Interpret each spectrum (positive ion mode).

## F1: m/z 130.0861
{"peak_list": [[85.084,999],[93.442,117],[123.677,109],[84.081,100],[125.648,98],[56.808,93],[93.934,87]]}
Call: The ion is C6H12NO2+. Much of the strong signal is not assigned to this ion. Eluted at 17.3 min. Collision energy 53.

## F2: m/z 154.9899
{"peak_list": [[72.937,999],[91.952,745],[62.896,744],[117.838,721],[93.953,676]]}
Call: Reads as inorganic or metal-containing ion. Eluted at 18.7 min. Collision energy 53.

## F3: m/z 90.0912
{"peak_list": [[72.081,999,"C4H10N+ (loss of H2O)"],[90.092,570,"C4H12NO+ precursor"],[70.065,172]]}
Call: [M+H]+ of C4H11NO; best candidate, uncertain: Dimethylethanolamine, CN(C)CCO. Class: Organonitrogen compounds. The spectrum may be mixed. Eluted at 19.7 min. Collision energy 53.
Ranked candidates for C4H11NO [M+H]+: Dimethylethanolamine, CN(C)CCO (58%); none of these (42%)

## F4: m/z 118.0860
{"peak_list": [[56.050,999,"C3H6N+ (loss of C2H6O2)"],[103.055,579],[74.060,486,"C3H8NO+ (loss of C2H4O)"],[111.550,406],[60.853,305]]}
Call: The ion is C5H12NO2+. Eluted at 19.9 min. Collision energy 53.

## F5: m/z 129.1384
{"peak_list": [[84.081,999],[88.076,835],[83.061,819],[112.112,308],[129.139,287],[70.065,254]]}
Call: Ion C7H17N2+, likely [M+H]+ of C7H16N2; structure open. Eluted at 20.5 min. Collision energy 53.

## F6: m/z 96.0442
{"peak_list": [[96.045,999,"C5H6NO+ precursor"],[79.042,261,"C5H5N+•"],[68.050,73,"C4H6N+ (loss of CO)"],[55.038,63],[84.891,51]]}
Call: [M+H]+ of C5H5NO; best candidate, uncertain: Pyridine-N-oxide, [O-][n+]1ccccc1. Eluted at 21.0 min. Collision energy 53.
Ranked candidates for C5H5NO [M+H]+: Pyridine-N-oxide, [O-][n+]1ccccc1 (54%); N-cyclopenta-2,4-dien-1-ylidenehydroxylamine, ON=C1C=CC=C1 (10%); none of these (36%)

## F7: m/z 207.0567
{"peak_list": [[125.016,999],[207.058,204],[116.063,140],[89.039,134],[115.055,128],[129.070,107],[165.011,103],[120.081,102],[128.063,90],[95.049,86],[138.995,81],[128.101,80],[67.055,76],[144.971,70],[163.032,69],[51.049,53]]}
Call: Precursor loses C3H6 to 165.011. Formula candidates: C12H12ClO+ 0.86; C11H12O2P+ 0.13. If C12H12ClO+: main product ions: 165.011 C9H6ClO+, 163.032 C10H8Cl+, 138.995 C7H4ClO+, 129.070 C10H9+, 125.016 C7H6Cl+, 115.055 C9H7+, 95.049 C6H7O+, 89.039 C7H5+, 67.055 C5H7+. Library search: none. Eluted at 21.4 min. Collision energy 53.

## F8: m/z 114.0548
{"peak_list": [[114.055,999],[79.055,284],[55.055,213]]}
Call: The ion is C5H8NO2+. Another ion of the same compound would help confirm this. The spectrum may be mixed. Eluted at 22.6 min. Collision energy 53.

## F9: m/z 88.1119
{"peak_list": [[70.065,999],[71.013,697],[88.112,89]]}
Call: The ion is C5H14N+. The spectrum may be mixed. Eluted at 22.6 min. Collision energy 53.

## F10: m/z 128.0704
{"peak_list": [[82.065,999,"C5H8N+ (loss of CH2O2)"],[55.055,764,"C4H7+ (loss of C2H3NO2)"],[128.071,497,"C6H10NO2+ precursor"],[80.044,267]]}
Call: Ion C6H10NO2+, likely [M+H]+ of C6H9NO2; structure open. Eluted at 24.1 min. Collision energy 53.
Ranked candidates for C6H9NO2 [M+H]+: 2,3,4,5-tetrahydropyridine-2-carboxylic acid, O=C(O)C1CCCC=N1 (24%); 4-Methylene-proline, C=C1CNC(C(=O)O)C1 (9%); 3-azabicyclo[3.1.0]hexane-2-carboxylic acid, O=C(O)C1NCC2CC21 (6%); none of these (61%)

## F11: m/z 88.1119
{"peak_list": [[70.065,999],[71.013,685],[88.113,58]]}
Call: The ion is C5H14N+. The spectrum may be mixed. Eluted at 24.2 min. Collision energy 53.

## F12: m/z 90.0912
{"peak_list": [[72.081,999,"C4H10N+ (loss of H2O)"],[90.092,441,"C4H12NO+ precursor"],[70.065,148],[57.058,43]]}
Call: Tentatively Dimethylethanolamine, CN(C)CCO or a related isomer (C4H11NO, [M+H]+). Eluted at 24.7 min. Collision energy 53.
Ranked candidates for C4H11NO [M+H]+: Dimethylethanolamine, CN(C)CCO (45%); none of these (55%)

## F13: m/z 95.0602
{"peak_list": [[54.034,999,"C3H4N+ (loss of C2H3N)"],[95.061,64,"C5H7N2+ precursor"]]}
Call: The ion is C5H7N2+. Eluted at 24.8 min. Collision energy 53.

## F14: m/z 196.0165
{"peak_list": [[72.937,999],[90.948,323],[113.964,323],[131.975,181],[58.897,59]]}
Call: Reads as inorganic or metal-containing ion. Eluted at 25.4 min. Collision energy 53.

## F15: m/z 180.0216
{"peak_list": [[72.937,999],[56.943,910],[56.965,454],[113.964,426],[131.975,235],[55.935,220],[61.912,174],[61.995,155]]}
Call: Reads as inorganic or metal-containing ion. Eluted at 25.4 min. Collision energy 53.

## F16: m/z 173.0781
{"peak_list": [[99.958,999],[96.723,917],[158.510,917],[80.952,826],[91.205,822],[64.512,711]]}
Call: Tentative composition C6H14NaO4+. Another ion of the same compound would help confirm this. Much of the strong signal is not assigned to this ion. Eluted at 25.7 min. Collision energy 53.

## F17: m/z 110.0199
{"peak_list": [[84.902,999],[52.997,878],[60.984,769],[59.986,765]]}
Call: Reads as inorganic or metal-containing ion. Eluted at 26.2 min. Collision energy 53.

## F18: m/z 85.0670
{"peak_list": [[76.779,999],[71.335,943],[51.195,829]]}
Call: Tentative composition C4H7N2+. What was isolated is the M+2 isotope of that ion. The spectrum may be mixed. Eluted at 29.2 min. Collision energy 53.

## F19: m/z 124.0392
{"peak_list": [[96.045,999,"C5H6NO+ (loss of CO)"],[124.040,679,"C6H6NO2+ precursor"],[84.873,500]]}
Call: [M+H]+ of C6H5NO2, probably nicotinic acid, O=C(O)c1cccnc1. This scan alone may not settle the call. The spectrum may be mixed. Eluted at 29.6 min. Collision energy 53.
Ranked candidates for C6H5NO2 [M+H]+: nicotinic acid, O=C(O)c1cccnc1 (71%); Isonicotinic acid, O=C(O)c1ccncc1 (9%); none of these (20%)

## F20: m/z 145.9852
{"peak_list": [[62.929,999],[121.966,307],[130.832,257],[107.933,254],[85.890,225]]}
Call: Reads as inorganic or metal-containing ion. Eluted at 30.6 min. Collision energy 53.

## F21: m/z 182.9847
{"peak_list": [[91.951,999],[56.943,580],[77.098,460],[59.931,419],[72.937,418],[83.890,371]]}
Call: Reads as inorganic or metal-containing ion. Eluted at 31.1 min. Collision energy 53.

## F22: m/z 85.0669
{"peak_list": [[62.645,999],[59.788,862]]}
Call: Tentative composition C4H7N2+. What was isolated is the M+2 isotope of that ion. Eluted at 31.4 min. Collision energy 53.

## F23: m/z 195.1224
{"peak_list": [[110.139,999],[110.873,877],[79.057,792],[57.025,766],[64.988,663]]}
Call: Tentative composition C8H19O5+. Much of the strong signal is not assigned to this ion. Eluted at 32.0 min. Collision energy 53.

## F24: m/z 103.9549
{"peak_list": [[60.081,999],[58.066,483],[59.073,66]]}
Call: Formula: undetermined. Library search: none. The spectrum may be mixed. Eluted at 32.6 min. Collision energy 53.

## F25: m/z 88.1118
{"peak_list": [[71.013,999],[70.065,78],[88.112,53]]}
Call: Tentative composition C5H14N+. Much of the strong signal is not assigned to this ion. The spectrum may be mixed. Eluted at 32.9 min. Collision energy 53.

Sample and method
Species: Rattus norvegicus
Mass spectrometer: Thermo Q Exactive Orbitrap
Preparation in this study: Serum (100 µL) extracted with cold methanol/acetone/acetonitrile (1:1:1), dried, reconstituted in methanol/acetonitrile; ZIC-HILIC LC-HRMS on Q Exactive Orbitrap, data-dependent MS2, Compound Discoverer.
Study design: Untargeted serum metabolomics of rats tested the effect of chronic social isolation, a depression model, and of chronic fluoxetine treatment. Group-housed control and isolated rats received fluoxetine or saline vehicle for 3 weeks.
Material: serum
Treatment: fluoxetine
Time: 3 weeks treatment
Health: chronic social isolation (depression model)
Dose: 15 mg/kg/day
Data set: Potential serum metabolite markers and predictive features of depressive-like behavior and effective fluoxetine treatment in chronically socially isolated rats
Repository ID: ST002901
